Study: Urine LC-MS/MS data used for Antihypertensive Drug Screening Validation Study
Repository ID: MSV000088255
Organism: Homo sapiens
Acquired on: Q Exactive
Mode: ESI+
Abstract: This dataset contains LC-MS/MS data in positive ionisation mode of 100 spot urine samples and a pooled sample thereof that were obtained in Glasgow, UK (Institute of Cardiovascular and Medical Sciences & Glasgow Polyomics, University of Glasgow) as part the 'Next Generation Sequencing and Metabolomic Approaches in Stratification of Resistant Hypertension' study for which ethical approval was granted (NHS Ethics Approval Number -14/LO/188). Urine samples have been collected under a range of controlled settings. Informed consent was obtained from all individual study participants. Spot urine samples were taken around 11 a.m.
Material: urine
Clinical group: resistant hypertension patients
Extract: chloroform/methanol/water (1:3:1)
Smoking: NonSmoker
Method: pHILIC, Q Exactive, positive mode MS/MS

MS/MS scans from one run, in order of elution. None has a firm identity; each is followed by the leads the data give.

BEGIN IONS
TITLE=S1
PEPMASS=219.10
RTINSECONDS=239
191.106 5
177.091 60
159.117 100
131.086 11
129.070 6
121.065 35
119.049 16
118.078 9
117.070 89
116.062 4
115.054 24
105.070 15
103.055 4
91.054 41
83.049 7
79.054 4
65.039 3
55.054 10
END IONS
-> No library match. No confident formula. Small ions: 129.070 C10H9+, 121.065 C8H9O+, 117.070 C9H9+, 115.054 C9H7+, 105.070 C8H9+, 91.054 C7H7+, 83.049 C5H7O+, 55.054 C4H7+.

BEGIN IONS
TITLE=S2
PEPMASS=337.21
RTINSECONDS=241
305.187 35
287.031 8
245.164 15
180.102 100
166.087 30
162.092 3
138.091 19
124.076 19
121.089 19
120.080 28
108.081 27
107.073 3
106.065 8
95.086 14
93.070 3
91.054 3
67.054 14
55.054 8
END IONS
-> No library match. No confident formula. Small ions: 138.091 C8H12NO+, 120.080 C8H10N+, 108.081 C7H10N+, 106.065 C7H8N+, 95.086 C7H11+, 67.054 C5H7+, 55.054 C4H7+.

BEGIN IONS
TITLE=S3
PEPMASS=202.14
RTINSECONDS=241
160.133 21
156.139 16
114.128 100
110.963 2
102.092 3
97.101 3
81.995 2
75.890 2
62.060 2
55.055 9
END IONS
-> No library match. No confident formula.

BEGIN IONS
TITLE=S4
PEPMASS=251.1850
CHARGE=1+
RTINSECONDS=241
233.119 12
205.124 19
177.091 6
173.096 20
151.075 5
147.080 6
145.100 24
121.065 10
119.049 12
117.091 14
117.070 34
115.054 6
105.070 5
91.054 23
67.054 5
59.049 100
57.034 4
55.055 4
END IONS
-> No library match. No confident formula. Small ions: 117.091 C6H13O2+, 105.070 C8H9+, 67.054 C5H7+, 59.049 C3H7O+.

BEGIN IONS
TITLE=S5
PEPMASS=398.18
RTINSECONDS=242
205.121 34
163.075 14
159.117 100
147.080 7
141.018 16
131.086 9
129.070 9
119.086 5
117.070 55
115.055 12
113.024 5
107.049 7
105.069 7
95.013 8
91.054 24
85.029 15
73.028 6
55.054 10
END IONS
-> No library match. No confident formula. Small ions: 141.018 C6H5O4+, 131.086 C10H11+, 129.070 C10H9+, 117.070 C9H9+, 115.055 C9H7+, 113.024 C5H5O3+, 107.049 C7H7O+, 95.013 C5H3O2+, 91.054 C7H7+, 85.029 C4H5O2+, 73.028 C3H5O2+, 55.054 C4H7+.

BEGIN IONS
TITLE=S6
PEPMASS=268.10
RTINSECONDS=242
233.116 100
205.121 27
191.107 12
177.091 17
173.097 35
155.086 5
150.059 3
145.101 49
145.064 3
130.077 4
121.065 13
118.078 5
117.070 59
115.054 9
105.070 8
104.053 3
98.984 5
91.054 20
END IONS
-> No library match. No confident formula. Small ions: 145.101 C11H13+, 121.065 C8H9O+, 117.070 C9H9+, 115.054 C9H7+, 105.070 C8H9+, 91.054 C7H7+.

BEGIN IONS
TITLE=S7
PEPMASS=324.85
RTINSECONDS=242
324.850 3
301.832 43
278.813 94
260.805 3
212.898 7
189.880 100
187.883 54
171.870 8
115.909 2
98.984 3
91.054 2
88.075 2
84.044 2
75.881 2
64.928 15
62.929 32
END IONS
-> Likely inorganic or metal-containing ion.

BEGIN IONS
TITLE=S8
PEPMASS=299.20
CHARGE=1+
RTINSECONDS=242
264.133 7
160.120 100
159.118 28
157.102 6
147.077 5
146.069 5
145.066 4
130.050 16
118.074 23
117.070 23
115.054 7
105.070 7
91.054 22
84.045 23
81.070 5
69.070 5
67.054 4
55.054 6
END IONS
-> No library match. No confident formula. Small ions: 117.070 C9H9+, 115.054 C9H7+, 105.070 C8H9+, 91.054 C7H7+, 84.045 C4H6NO+, 81.070 C6H9+, 55.054 C4H7+.
